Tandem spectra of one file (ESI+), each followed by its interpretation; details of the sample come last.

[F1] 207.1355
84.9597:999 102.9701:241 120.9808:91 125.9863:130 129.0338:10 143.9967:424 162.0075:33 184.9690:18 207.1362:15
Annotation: Tentative composition C11H20NaO2+. This ion alone may not settle the call. Some main peaks are unassigned, so the spectrum may be mixed. Elutes at 4.1 min.

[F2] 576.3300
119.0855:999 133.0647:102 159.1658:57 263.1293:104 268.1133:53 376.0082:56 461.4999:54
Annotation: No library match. Formula candidates: C28H51NO9P+ (score 0.21, explains 73%); C35H46NO6+ (score 0.09, explains 73%). Elutes at 7.8 min.

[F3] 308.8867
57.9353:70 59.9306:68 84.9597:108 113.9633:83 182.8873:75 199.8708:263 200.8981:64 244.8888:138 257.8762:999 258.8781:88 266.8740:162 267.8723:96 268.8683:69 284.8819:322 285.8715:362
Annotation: Likely inorganic or metal-containing ion. Elutes at 12.3 min.

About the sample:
Instrument: Q Exactive
Study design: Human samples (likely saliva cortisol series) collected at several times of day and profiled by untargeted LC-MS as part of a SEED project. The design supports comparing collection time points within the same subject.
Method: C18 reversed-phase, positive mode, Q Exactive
Run type: blank
Data set: SEED - - part 1 Jan 2018
MassIVE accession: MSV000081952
